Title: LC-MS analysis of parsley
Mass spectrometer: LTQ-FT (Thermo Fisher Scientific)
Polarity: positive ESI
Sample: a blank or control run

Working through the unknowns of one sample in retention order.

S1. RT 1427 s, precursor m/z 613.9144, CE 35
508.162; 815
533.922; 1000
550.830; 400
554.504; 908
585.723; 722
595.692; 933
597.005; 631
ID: Reads as inorganic or metal-containing ion.

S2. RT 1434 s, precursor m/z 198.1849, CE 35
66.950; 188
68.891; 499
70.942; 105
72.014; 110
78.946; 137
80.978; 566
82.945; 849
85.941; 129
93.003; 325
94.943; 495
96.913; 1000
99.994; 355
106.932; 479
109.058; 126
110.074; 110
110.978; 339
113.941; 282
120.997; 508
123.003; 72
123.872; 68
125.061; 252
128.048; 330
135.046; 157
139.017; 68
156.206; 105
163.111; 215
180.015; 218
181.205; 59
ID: Ion formula probably C12H24NO+. Some main peaks are unassigned, so the spectrum may be mixed.

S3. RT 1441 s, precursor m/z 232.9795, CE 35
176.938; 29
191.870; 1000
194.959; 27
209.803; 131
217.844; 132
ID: Reads as inorganic or metal-containing ion. This scan alone may not settle the call.

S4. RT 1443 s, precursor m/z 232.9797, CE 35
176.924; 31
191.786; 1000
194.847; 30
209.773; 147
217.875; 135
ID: Reads as inorganic or metal-containing ion. The spectrum may be mixed.

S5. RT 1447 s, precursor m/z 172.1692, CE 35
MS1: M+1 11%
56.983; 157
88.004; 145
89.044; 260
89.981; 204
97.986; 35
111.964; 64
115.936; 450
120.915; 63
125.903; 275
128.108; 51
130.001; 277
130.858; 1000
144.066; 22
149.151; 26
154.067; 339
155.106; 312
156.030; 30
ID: Ion formula probably C10H22NO+. This scan alone may not settle the call. Some main peaks are unassigned, so the spectrum may be mixed.

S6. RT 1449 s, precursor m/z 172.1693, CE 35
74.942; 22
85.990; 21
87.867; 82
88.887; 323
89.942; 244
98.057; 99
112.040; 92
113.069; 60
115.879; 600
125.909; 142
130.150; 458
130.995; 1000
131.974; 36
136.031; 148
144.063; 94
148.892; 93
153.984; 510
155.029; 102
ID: Ion formula probably C10H22NO+. Some main peaks are unassigned, so the spectrum may be mixed. The spectrum may be mixed.

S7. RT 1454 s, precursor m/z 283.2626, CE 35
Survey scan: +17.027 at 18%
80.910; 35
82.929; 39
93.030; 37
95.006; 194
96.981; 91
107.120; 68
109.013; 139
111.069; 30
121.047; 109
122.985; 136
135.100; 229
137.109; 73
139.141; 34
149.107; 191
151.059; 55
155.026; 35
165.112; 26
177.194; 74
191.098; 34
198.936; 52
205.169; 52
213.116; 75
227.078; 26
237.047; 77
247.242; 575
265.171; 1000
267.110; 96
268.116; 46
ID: Ion formula probably C18H35O2+. Some main peaks are unassigned, so the spectrum may be mixed.

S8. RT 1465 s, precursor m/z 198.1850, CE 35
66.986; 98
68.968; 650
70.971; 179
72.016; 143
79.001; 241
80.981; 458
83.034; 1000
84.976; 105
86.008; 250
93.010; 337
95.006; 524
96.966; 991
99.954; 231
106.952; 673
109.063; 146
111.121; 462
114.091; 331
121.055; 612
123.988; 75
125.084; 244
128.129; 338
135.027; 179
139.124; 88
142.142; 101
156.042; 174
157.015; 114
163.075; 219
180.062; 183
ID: Ion formula probably C12H24NO+. Some main peaks are unassigned, so the spectrum may be mixed.

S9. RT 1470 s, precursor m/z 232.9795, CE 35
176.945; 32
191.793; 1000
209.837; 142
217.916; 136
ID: Reads as inorganic or metal-containing ion.

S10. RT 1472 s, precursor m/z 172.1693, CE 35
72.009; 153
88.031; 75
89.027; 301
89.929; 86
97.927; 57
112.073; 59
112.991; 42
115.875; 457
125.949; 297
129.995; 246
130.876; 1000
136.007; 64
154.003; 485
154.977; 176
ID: Ion formula probably C10H22NO+. Some main peaks are unassigned, so the spectrum may be mixed. The spectrum may be mixed.

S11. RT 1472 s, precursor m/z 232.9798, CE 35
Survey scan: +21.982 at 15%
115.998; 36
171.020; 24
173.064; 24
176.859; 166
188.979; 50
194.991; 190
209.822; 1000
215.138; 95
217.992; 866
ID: Reads as inorganic or metal-containing ion. This scan alone may not settle the call.

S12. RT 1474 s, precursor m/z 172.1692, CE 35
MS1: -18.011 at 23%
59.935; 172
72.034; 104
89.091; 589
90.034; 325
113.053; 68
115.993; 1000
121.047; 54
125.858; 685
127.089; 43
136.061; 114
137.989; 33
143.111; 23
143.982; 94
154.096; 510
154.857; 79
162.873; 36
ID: Ion formula probably C10H22NO+. Some main peaks are unassigned, so the spectrum may be mixed.

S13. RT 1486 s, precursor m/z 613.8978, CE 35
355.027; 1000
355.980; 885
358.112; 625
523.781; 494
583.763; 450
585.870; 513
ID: Reads as inorganic or metal-containing ion. The spectrum may be mixed.

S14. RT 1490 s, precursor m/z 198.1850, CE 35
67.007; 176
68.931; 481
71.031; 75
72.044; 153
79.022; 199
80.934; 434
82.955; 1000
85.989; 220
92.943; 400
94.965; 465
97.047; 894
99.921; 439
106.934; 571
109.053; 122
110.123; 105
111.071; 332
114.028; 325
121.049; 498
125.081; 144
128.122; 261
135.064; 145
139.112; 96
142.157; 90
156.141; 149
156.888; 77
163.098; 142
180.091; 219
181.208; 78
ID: Ion formula probably C12H24NO+. Some main peaks are unassigned, so the spectrum may be mixed.

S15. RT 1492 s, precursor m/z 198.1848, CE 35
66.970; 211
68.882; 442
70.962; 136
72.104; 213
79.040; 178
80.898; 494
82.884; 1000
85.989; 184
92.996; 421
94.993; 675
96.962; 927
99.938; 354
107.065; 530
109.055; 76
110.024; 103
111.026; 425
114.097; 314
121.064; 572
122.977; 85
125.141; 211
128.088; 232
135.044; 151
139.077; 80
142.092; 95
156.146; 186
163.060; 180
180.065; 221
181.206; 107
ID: Ion formula probably C12H24NO+. Some main peaks are unassigned, so the spectrum may be mixed.

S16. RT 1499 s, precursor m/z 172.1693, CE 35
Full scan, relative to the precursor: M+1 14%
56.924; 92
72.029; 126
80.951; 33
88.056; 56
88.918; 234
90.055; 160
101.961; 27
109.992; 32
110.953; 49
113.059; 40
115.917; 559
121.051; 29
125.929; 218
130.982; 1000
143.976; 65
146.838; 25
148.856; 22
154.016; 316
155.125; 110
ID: Ion formula probably C10H22NO+. Some main peaks are unassigned, so the spectrum may be mixed.

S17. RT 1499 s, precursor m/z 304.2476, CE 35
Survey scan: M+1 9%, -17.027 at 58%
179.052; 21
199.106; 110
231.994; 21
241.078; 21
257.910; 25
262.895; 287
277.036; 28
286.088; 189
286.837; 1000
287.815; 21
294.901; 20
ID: Ion formula probably C16H34NO4+. Another ion of the same compound would help confirm this. Some main peaks are unassigned, so the spectrum may be mixed.

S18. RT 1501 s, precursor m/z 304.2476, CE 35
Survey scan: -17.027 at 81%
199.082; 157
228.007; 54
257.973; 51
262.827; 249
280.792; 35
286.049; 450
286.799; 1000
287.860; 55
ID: Ion formula probably C16H34NO4+. Another ion of the same compound would help confirm this. Some main peaks are unassigned, so the spectrum may be mixed.

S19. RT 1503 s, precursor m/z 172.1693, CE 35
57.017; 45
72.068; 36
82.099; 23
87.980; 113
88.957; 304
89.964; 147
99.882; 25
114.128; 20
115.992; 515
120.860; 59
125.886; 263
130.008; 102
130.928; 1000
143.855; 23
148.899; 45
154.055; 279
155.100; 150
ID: Ion formula probably C10H22NO+. This scan alone may not settle the call. Some main peaks are unassigned, so the spectrum may be mixed. The spectrum may be mixed.
